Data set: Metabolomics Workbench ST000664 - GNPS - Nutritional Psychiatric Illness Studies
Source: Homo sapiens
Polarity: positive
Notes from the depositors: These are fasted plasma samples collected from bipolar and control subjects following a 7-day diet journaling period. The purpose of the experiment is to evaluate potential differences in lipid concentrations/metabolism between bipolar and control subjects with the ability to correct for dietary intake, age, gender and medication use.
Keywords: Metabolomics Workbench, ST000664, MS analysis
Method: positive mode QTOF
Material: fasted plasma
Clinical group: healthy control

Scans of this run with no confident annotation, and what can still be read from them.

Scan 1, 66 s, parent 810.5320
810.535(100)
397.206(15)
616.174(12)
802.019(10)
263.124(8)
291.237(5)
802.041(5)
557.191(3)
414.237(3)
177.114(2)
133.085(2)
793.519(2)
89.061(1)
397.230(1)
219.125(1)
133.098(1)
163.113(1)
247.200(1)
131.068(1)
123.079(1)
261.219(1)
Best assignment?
Small ions: 163.113 C11H15O+, 89.061 C4H9O2+.

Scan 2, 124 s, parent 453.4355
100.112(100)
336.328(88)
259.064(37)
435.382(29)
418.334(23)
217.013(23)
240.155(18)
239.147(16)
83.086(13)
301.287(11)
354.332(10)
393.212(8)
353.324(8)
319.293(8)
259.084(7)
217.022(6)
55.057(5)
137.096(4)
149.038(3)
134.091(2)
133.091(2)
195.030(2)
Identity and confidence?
Small ions: 100.112 C6H14N+, 83.086 C6H11+.

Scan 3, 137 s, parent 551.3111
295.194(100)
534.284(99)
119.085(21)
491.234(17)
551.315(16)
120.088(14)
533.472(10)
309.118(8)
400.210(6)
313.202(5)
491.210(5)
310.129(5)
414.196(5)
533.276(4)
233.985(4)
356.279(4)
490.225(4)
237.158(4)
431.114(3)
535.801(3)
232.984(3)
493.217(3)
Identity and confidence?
Mass differences fit NH3 to 534.284. Small ions: 119.085 C9H11+.

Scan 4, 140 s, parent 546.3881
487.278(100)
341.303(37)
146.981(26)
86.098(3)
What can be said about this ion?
Tentative composition C27H58NNaO6P+.

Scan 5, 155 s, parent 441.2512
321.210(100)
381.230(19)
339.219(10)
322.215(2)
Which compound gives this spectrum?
Formula candidates: C20H43O6P2+ 0.17. Mass differences fit C2H4O2 to 381.230.

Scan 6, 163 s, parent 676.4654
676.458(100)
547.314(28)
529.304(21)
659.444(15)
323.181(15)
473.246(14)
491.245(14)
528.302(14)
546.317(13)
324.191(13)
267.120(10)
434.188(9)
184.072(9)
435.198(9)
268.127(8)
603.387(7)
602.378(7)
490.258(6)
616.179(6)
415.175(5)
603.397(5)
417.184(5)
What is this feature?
Mass differences fit NH3 to 659.444.

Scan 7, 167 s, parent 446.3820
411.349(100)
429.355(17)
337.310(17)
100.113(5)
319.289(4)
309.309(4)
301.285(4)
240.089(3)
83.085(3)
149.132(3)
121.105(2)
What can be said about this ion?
Formula candidates: C25H52NO5+ 0.80. Assuming C25H52NO5+: peaks explained: 429.355 C25H49O5+, 411.349 C25H47O4+, 337.310 C22H41O2+. Mass differences fit NH3 to 429.355.

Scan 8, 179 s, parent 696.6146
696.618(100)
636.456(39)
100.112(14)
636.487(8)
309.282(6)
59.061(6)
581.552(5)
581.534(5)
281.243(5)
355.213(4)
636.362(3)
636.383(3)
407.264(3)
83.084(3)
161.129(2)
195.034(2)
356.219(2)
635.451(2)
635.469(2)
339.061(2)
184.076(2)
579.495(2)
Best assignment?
Small ions: 100.112 C6H14N+, 59.061 C2H7N2+.

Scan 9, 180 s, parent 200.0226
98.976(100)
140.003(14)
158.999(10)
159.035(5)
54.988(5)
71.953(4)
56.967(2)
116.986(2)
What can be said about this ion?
Probably not a sample metabolite as such: calcium adduct ion, CaC6H10NO4+. (p = 0.80)

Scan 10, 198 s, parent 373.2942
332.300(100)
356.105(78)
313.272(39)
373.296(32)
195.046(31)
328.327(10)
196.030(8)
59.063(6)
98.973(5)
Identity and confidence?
Ion formula C21H41O5+; adduct and structure open. This ion alone may not settle the call.

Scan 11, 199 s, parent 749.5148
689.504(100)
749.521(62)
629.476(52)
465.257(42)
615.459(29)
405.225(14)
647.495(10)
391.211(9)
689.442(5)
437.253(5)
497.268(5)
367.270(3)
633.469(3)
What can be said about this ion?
Formula candidates: C38H73N2O12+ 0.14.

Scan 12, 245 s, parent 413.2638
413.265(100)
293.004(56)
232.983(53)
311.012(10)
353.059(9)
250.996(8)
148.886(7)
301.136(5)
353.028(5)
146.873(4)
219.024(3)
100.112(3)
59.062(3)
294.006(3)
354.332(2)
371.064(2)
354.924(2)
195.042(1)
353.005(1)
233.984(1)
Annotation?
Tentative composition C24H38NaO4+. Much of the strong signal is not assigned to this ion.

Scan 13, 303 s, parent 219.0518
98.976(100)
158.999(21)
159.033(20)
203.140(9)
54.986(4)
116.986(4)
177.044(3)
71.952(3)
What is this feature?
Reads as metal adduct ion. (p = 0.60)

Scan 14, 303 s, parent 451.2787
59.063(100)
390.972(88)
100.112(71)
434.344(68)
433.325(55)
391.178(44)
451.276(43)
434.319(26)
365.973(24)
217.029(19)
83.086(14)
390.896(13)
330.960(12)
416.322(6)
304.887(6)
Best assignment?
Small ions: 100.112 C6H14N+, 83.086 C6H11+.

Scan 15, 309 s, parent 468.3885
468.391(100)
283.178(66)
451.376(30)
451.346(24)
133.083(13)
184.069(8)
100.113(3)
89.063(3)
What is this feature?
Tentative composition C24H54NO7+. This spectrum alone may not be enough to confirm it.
